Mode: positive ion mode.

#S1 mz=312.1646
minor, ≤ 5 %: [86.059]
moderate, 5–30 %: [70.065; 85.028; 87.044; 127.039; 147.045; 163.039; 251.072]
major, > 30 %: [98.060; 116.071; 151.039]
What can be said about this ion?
Tentative composition C12H26NO8+. Another ion of the same compound would help confirm this. Confidence 0.75. RT 1.4 min.
Assigned peaks: m/z 163.039 C9H7O3+; m/z 151.039 C8H7O3+; m/z 147.045 C9H7O2+; m/z 127.039 C6H7O3+; m/z 87.044 C4H7O2+; m/z 85.028 C4H5O2+

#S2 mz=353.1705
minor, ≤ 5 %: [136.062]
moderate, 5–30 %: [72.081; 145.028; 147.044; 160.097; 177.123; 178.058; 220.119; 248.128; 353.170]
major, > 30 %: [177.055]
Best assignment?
Tentative composition C17H25N2O6+. Confidence 0.84. RT 2.1 min.
Assigned peaks: m/z 353.170 C17H25N2O6+ precursor; m/z 248.128 C14H18NO3+; m/z 177.123 C7H17N2O3+; m/z 177.055 C10H9O3+; m/z 160.097 C7H14NO3+; m/z 147.044 C9H7O2+; m/z 145.028 C9H5O2+; m/z 72.081 C4H10N+

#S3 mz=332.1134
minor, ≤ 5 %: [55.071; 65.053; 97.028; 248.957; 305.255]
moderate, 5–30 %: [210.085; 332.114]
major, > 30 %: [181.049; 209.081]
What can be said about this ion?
Tentative formulas, best first: C17H18NO6+, score 0.41. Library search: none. RT 1.2 min.

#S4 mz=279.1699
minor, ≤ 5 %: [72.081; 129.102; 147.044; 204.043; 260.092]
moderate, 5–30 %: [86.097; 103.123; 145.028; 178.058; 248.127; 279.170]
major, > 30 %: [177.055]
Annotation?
Tentatively Feruloylcadaverine, COc1cc(C=CC(=O)NCCCCCN)ccc1O (C15H22N2O3, [M+H]+). Confidence 0.66. RT 2.1 min.
Assigned peaks: m/z 279.170 C15H23N2O3+ precursor; m/z 248.127 C14H18NO3+ (CH5N lost); m/z 177.055 C10H9O3+; m/z 147.044 C9H7O2+; m/z 145.028 C9H5O2+; m/z 103.123 C5H15N2+; m/z 86.097 C5H12N+; m/z 72.081 C4H10N+
Possible structures for C15H22N2O3 [M+H]+ (probability): Feruloylcadaverine, COc1cc(C=CC(=O)NCCCCCN)ccc1O, p=0.66; other, p=0.34

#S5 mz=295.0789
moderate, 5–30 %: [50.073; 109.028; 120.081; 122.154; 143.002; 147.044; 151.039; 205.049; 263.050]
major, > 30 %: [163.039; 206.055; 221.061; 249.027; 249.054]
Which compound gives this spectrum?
Small ions: 120.081 C8H10N+, 109.028 C6H5O2+. Formula: undetermined. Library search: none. RT 2.1 min.

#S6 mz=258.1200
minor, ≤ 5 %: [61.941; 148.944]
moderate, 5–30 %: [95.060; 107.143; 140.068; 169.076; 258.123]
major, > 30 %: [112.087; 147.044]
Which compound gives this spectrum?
Small ions: 112.087 C5H10N3+, 95.060 C5H7N2+. Formula: undetermined. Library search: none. RT 1.5 min.

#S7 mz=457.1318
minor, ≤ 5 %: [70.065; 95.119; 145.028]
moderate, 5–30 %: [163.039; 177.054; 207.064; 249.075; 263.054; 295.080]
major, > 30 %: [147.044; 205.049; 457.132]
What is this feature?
Neutral losses: C6H10O5 to 295.080. Small ions: 70.065 C4H8N+. Formula: undetermined. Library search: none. RT 2.2 min.

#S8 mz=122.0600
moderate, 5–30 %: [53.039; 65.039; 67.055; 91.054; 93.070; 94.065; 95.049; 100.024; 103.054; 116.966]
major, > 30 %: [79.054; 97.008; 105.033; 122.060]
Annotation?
Tentatively Benzamide, NC(=O)c1ccccc1 or a related isomer (C7H7NO, [M+H]+). Confidence 0.52. RT 1.2 min.
Assigned peaks: m/z 122.060 C7H8NO+ precursor; m/z 105.033 C7H5O+ (NH3 lost); m/z 95.049 C6H7O+ (HCN lost); m/z 94.065 C6H8N+ (CO lost); m/z 79.054 C6H7+ (HNCO lost); m/z 67.055 C5H7+ (C2HNO lost); m/z 65.039 C5H5+ (C2H3NO lost); m/z 53.039 C4H5+ (C3H3NO lost)
Possible structures for C7H7NO [M+H]+ (probability): Benzamide, NC(=O)c1ccccc1, p=0.45; 4-azatricyclo[3.3.0.02,8]oct-6-en-3-one, O=C1NC2C=CC3C1C23, p=0.07; other, p=0.48

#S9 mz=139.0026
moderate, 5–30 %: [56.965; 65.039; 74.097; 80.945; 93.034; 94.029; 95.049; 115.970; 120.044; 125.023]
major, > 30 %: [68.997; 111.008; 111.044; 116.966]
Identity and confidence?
Tentative composition C6H3O4+. This spectrum alone may not be enough to confirm it. Much of the strong signal is not assigned to this ion. RT 1.1 min.

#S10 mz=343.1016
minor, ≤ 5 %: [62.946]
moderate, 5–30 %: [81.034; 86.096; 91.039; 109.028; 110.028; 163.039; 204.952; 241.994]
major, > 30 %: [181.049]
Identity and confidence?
Tentatively COc1cc(C(=O)OCC2OC(O)C(O)C(O)C2O)cc(OC)c1O or a related isomer (C15H20O10, [M+H-H2O]+). Confidence 0.60. RT 1.6 min.
Assigned peaks: m/z 181.049 C9H9O4+; m/z 163.039 C9H7O3+; m/z 109.028 C6H5O2+; m/z 91.039 C3H7O3+; m/z 81.034 C5H5O+
Possible structures for C15H20O10 [M+H-H2O]+ (probability): COc1cc(C(=O)OCC2OC(O)C(O)C(O)C2O)cc(OC)c1O, p=0.60; Benzoic acid + 1O, 2MeO, O-Hex, COc1cc(C(=O)OC2OC(CO)C(O)C(O)C2O)cc(OC)c1O, p=0.04; other, p=0.36

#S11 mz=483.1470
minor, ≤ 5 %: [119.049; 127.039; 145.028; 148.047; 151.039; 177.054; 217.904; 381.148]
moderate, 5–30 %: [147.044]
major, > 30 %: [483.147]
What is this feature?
Tentative composition C22H27O12+. Confidence 0.78. RT 2.3 min.
Assigned peaks: m/z 483.147 C22H27O12+ precursor; m/z 177.054 C10H9O3+; m/z 147.044 C9H7O2+; m/z 119.049 C8H7O+

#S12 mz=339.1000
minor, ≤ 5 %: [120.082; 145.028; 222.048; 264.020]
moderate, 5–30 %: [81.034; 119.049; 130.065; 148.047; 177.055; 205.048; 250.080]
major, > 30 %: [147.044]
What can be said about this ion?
Small ions: 130.065 C9H8N+, 81.034 C5H5O+. Possible markers: 130.065 (indole methylene). Formula: undetermined. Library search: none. RT 1.2 min.

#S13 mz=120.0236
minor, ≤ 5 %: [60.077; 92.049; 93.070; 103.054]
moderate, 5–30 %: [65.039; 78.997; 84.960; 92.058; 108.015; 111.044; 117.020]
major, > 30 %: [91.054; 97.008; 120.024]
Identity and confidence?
Formula: undetermined. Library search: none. RT 1.9 min.

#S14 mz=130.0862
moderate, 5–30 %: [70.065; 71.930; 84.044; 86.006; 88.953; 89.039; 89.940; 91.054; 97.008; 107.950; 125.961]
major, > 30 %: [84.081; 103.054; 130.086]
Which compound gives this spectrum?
The ion is C6H12NO2+. May be an in-source fragment. RT 2.2 min.

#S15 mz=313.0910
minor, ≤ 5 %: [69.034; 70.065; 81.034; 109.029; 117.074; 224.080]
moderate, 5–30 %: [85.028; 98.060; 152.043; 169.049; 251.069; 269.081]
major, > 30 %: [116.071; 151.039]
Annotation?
Neutral losses: C6H10O5 to 151.039. Small ions: 116.071 C5H10NO2+, 98.060 C5H8NO+, 85.028 C4H5O2+. Formula: undetermined. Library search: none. RT 1.6 min.

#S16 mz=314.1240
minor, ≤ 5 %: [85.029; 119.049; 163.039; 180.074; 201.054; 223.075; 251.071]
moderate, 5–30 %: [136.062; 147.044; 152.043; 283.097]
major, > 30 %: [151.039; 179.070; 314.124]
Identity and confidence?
Small ions: 136.062 C5H6N5+. Possible markers: 136.062 (protonated adenine). Tentative formulas, best first: C14H20NO7+, score 0.23. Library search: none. RT 2.0 min.

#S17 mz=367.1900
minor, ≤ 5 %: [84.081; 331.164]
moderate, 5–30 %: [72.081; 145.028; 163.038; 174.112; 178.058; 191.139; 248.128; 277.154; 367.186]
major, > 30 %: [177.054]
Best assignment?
Small ions: 174.112 C8H16NO3+, 72.081 C4H10N+. Tentative formulas, best first: C15H31N2O6S+, score 0.44. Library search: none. RT 2.0 min.

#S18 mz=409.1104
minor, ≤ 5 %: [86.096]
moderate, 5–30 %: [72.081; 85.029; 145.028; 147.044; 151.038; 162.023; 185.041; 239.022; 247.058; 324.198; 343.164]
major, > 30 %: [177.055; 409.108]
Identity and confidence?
Neutral losses: C6H10O5 to 247.058. Small ions: 86.096 C5H12N+, 85.029 C4H5O2+, 72.081 C4H10N+. Formula: undetermined. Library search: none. RT 2.2 min.

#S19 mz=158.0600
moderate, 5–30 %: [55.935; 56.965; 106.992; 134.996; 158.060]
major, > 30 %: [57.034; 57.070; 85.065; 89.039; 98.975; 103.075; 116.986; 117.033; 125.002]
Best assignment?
Tentative composition C10H8NO+. May be an in-source fragment. Much of the strong signal is not assigned to this ion. RT 1.9 min.

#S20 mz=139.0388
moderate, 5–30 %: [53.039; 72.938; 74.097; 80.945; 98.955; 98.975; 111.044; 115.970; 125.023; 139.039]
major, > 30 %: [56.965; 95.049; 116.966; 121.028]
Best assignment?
Ion C7H7O3+, likely [M+H]+ of C7H6O3; structure open. RT 2.1 min.

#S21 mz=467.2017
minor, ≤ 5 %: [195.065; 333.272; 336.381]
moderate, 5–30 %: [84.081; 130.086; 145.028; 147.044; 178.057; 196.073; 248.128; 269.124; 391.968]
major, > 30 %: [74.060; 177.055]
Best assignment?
Small ions: 84.081 C5H10N+, 74.060 C3H8NO+. Tentative formulas, best first: C22H31N2O9+, score 0.48. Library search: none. RT 2.2 min.

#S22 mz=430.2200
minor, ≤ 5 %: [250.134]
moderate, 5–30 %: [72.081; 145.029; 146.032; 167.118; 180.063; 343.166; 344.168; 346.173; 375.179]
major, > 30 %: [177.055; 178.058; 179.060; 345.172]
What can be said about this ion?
Small ions: 167.118 C9H15N2O+, 72.081 C4H10N+. Formula: undetermined. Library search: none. RT 1.8 min.

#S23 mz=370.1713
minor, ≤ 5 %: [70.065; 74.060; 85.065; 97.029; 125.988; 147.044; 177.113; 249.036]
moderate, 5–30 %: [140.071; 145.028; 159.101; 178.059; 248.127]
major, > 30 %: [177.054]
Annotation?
Small ions: 159.101 C8H15O3+, 140.071 C7H10NO2+. Formula: undetermined. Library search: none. RT 2.3 min.

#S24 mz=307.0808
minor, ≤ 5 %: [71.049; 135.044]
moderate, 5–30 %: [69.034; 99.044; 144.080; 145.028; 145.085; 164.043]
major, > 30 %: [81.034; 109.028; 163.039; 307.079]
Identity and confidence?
Small ions: 144.080 C10H10N+, 109.028 C6H5O2+, 99.044 C5H7O2+, 81.034 C5H5O+, 69.034 C4H5O+. Formula: undetermined. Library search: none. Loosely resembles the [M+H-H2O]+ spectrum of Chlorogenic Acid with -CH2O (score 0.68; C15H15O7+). RT 1.3 min.

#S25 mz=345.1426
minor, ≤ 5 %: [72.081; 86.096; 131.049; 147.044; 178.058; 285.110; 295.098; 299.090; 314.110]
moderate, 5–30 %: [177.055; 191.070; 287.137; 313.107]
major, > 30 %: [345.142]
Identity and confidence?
Ion C16H22N2NaO5+, likely [M+Na]+ of C16H22N2O5; structure open. Another ion of the same compound would help confirm this. Confidence 0.87. RT 2.1 min.
Assigned peaks: m/z 345.142 C16H22N2NaO5+ precursor; m/z 287.137 C14H20N2NaO3+ (C2H2O2 lost); m/z 285.110 C15H18NaO4+ (CH4N2O lost); m/z 191.070 C11H11O3+; m/z 177.055 C10H9O3+; m/z 147.044 C9H7O2+; m/z 131.049 C9H7O+; m/z 86.096 C5H12N+; m/z 72.081 C4H10N+

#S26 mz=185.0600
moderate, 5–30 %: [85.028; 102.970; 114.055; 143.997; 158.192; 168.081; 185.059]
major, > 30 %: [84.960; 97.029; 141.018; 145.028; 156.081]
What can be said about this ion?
Formula: undetermined. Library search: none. RT 1.5 min.

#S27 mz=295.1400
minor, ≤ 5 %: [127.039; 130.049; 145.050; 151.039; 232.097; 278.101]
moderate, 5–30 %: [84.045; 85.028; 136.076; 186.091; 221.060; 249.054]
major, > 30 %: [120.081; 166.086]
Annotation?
Small ions: 166.086 C9H12NO2+, 136.076 C8H10NO+, 120.081 C8H10N+, 85.028 C4H5O2+, 84.045 C4H6NO+. Possible markers: 136.076 (tyrosine immonium), 120.081 (phenylalanine immonium), 84.045 (glutamate or glutamine fragment). Tentative formulas, best first: C13H19N4O4+, score 0.42. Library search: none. RT 1.4 min.

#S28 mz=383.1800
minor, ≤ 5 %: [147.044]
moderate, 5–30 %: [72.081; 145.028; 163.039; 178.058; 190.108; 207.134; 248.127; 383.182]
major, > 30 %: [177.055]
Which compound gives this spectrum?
Small ions: 72.081 C4H10N+. Tentative formulas, best first: C18H27N2O7+, score 0.20. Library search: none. RT 2.0 min.

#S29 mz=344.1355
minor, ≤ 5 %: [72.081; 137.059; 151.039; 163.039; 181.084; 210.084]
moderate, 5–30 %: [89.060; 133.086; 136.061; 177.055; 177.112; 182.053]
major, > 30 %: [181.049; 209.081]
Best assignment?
Small ions: 136.061 C5H6N5+, 133.086 C6H13O3+, 89.060 C4H9O2+. Possible markers: 133.086 (polyethylene glycol unit), 89.060 (polyethylene glycol unit). Tentative formulas, best first: C16H18N5O4+, score 0.18. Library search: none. RT 2.3 min.

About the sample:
Source given for the study: C57BL/6N
Instrument: Q Exactive
Study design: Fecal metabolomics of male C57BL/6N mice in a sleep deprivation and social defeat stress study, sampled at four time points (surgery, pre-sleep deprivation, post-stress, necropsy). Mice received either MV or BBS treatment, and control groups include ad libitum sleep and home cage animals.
This injection: method: C18 reverse phase, positive mode, Q Exactive; time: post stress; material: rodent bedding; latitude and longitude as deposited: 42.06 N, 87.67 W; extract: methanol-water (1:1)
Title: ONR Primary - Stool
Tags: sleep, GNPS, ONR, Stool, Metabolomics
